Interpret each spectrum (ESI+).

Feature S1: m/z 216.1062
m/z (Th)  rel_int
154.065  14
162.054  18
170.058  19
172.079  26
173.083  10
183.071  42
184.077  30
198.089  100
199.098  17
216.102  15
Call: Probably not a sample metabolite as such: calcium adduct ion, CaC12H18N+. A better scan would help confirm this. Confidence 0.72. Elutes at 176 s.

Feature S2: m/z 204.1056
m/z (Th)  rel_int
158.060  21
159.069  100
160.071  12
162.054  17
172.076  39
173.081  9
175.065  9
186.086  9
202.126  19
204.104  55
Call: Probably not a sample metabolite as such: calcium adduct ion, CaC11H18N+. Confidence 0.67. Elutes at 170 s.

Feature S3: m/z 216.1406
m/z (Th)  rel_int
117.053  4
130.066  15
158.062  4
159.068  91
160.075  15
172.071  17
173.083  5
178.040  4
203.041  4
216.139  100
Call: [M+H]+ of C14H17NO; a weak lead is 4-pentyl-1H-quinolin-2-one, CCCCCc1cc(=O)[nH]c2ccccc12 or something close to it. Likely class: Quinolines and derivatives. A better scan would help confirm this. Confidence 0.51. Elutes at 198 s.
Peaks:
  216.139: precursor
  160.075: C10H10NO+ loss of C4H8
  130.066: C9H8N+ loss of C5H10O

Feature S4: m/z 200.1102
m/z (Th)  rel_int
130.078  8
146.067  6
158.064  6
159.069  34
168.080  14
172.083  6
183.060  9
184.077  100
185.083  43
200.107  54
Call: Probably not a sample metabolite as such: calcium adduct ion, CaC9H20O2+. Confidence 0.57. Elutes at 170 s.

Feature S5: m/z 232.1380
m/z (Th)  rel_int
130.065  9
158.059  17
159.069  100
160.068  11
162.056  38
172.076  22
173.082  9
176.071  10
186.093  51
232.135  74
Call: Probably not a sample metabolite as such: calcium adduct ion, CaC13H22N+. A better scan would help confirm this. Confidence 0.61. Elutes at 207 s.

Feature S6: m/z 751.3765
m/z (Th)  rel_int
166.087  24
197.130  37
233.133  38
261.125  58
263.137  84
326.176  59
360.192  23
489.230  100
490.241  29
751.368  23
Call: Likely CC(C)C(NC(=O)C1CCCN1C(=O)C(N)Cc1ccc(O)cc1)C(=O)NC(CCC(=O)O)C(=O)N1CCCC1C(=O)NC(Cc1ccccc1)C(=O)O or a close isomer (C38H50N6O10, [M+H]+). Likely class: Carboxylic acids and derivatives. Confidence 0.76. Elutes at 170 s.
Peaks:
  751.368: precursor
  326.176: C20H24NO3+
  233.133: C18H17+
  197.130: C10H17N2O2+
  166.087: C9H12NO2+
Possible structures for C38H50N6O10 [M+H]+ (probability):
  76% CC(C)C(NC(=O)C1CCCN1C(=O)C(N)Cc1ccc(O)cc1)C(=O)NC(CCC(=O)O)C(=O)N1CCCC1C(=O)NC(Cc1ccccc1)C(=O)O
  24% something else

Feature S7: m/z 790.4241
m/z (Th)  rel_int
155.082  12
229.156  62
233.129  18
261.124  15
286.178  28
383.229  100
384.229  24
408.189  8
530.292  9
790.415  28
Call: Likely CCC(C)C(NC(=O)C1CCCN1C(=O)CNC(=O)C1CCCN1C(=O)C(Cc1ccccc1)NC(=O)C1CCCN1C(=O)C(N)Cc1ccc(O)cc1)C(=O)O or a close isomer (C41H55N7O9, [M+H]+). Confidence 0.72. Elutes at 182 s.
Peaks:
  790.415: precursor
  233.129: C13H17N2O2+
  229.156: C11H21N2O3+
  155.082: C7H11N2O2+
Possible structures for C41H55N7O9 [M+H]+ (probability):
  72% CCC(C)C(NC(=O)C1CCCN1C(=O)CNC(=O)C1CCCN1C(=O)C(Cc1ccccc1)NC(=O)C1CCCN1C(=O)C(N)Cc1ccc(O)cc1)C(=O)O
  28% something else

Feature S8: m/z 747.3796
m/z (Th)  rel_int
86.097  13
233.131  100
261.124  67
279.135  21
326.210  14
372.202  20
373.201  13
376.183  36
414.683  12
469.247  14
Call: Ion C39H51N6O9+, likely [M+H]+ of C39H50N6O9; structure open. A better scan would help confirm this. Confidence 0.75. Elutes at 194 s.
Peaks:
  261.124: C14H17N2O3+
  86.097: C5H12N+

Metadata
Species: Pseudomonas aeruginosa
Mass spectrometer: microTOF LC
Preparation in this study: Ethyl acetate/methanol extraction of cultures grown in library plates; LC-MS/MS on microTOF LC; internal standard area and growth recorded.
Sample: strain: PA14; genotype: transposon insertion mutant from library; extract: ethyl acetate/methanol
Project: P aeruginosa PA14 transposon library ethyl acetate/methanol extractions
